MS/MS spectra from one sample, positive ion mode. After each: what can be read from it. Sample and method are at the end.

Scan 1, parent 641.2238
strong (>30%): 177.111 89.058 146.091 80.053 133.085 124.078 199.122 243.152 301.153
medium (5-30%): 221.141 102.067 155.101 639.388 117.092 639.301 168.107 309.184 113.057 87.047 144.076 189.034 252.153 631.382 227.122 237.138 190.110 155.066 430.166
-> Low-mass fragments fit 144.076 C5H10N3O2+, 117.092 C6H13O2+. No confident formula. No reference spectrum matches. Observed at 4.4 min.

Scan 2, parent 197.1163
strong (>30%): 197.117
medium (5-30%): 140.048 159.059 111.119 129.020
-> Ion formula probably C11H17O3+. This scan alone may not settle the call. Observed at 4.7 min.

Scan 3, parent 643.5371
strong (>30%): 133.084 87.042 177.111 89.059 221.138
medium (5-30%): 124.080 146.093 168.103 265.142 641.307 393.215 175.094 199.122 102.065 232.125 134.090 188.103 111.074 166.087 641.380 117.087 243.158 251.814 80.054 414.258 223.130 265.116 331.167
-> Low-mass fragments fit 89.059 C4H9O2+. Commonly read as 89.059 (polyethylene glycol unit), though other structures fit. No confident formula. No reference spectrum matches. Observed at 4.5 min.

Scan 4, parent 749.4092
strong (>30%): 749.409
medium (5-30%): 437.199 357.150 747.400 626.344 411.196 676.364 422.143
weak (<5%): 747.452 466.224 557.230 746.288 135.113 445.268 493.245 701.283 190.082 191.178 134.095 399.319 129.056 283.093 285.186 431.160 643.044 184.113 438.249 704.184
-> Ion formula probably C38H62NaO13+. Another ion of the same compound would help confirm this. Observed at 5.2 min.

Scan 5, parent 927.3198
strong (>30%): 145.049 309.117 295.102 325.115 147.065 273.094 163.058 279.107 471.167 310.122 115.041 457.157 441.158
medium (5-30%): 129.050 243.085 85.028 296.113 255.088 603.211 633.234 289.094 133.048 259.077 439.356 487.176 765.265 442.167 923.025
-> Precursor loses C6H10O5 to 765.265, C12H20O10 to 603.211. Low-mass fragments fit 85.028 C4H5O2+. No confident formula. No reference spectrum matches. Observed at 5.0 min.

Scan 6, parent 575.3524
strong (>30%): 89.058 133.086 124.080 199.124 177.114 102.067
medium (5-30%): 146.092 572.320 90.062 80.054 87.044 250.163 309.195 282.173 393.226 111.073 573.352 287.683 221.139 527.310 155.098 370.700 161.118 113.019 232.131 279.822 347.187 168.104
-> Low-mass fragments fit 161.118 C8H17O3+, 87.044 C4H7O2+. No confident formula. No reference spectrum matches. Observed at 4.4 min.

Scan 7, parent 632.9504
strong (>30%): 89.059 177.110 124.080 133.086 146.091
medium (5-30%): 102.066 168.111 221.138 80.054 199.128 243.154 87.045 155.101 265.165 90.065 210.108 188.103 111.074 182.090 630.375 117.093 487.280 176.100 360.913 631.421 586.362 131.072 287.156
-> Low-mass fragments fit 146.091 C5H12N3O2+, 89.059 C4H9O2+. Commonly read as 89.059 (polyethylene glycol unit), though other structures fit. No confident formula. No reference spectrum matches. Observed at 4.5 min.

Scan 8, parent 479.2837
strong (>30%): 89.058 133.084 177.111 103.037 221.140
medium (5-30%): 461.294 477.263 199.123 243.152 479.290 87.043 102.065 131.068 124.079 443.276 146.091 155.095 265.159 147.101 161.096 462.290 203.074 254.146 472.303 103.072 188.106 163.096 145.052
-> Low-mass fragments fit 146.091 C5H12N3O2+, 102.065 C3H8N3O+, 87.043 C4H7O2+. No confident formula. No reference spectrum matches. Observed at 3.4 min.

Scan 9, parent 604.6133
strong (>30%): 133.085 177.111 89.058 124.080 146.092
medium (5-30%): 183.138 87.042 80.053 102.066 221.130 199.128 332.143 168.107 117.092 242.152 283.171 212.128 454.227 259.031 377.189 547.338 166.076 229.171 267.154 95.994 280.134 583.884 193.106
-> Low-mass fragments fit 117.092 C6H13O2+. No confident formula. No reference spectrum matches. Observed at 4.5 min.

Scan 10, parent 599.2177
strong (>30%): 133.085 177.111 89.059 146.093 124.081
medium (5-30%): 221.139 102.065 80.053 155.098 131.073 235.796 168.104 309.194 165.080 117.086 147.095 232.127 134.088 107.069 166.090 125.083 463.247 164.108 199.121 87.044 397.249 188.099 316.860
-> Low-mass fragments fit 164.108 C10H14NO+, 102.065 C3H8N3O+, 89.059 C4H9O2+, 87.044 C4H7O2+. Commonly read as 89.059 (polyethylene glycol unit), though other structures fit. No confident formula. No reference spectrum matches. Observed at 4.5 min.

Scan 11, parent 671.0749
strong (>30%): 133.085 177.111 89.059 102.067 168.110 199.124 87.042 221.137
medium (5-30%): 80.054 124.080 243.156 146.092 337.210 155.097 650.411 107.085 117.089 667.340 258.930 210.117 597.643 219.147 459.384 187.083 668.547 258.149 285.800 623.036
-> Low-mass fragments fit 107.085 C8H11+, 89.059 C4H9O2+. Commonly read as 89.059 (polyethylene glycol unit), though other structures fit. No confident formula. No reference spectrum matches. Observed at 4.4 min.

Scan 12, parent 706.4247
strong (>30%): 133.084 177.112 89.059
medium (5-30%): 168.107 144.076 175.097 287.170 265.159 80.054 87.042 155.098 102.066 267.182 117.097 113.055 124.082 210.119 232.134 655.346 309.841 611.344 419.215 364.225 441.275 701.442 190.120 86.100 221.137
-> Low-mass fragments fit 144.076 C5H10N3O2+, 89.059 C4H9O2+. Commonly read as 89.059 (polyethylene glycol unit), though other structures fit. No confident formula. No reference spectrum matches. Observed at 4.5 min.

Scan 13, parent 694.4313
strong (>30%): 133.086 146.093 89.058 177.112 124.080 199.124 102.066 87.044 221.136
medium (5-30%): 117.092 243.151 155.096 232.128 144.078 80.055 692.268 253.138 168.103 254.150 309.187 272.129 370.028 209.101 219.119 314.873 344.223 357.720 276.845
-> Low-mass fragments fit 87.044 C4H7O2+. No confident formula. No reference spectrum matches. Observed at 4.4 min.

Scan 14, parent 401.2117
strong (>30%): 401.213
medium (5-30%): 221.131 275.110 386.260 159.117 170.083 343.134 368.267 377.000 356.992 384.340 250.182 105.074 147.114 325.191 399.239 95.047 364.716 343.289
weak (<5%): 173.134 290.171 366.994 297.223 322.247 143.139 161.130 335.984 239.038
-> Ion formula probably C18H34NaO8+. This scan alone may not settle the call. Observed at 4.9 min.

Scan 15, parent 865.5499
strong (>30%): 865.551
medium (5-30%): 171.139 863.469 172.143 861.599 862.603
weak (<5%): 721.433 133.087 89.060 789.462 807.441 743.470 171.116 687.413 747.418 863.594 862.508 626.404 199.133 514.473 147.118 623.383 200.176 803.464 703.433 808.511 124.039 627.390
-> Low-mass fragments fit 171.139 C10H19O2+, 171.116 C13H15+, 147.118 C11H15+, 89.060 C4H9O2+. Commonly read as 89.060 (polyethylene glycol unit), though other structures fit. No confident formula. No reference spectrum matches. Observed at 6.9 min.

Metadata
Organism: Homo sapiens
Mass spectrometer: maXis impact HD
Sample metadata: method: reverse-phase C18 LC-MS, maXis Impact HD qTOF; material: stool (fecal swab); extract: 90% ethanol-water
Study: American Gut Phase 1 - Metabolomics
Keywords: human, stool, fecal, metabolome
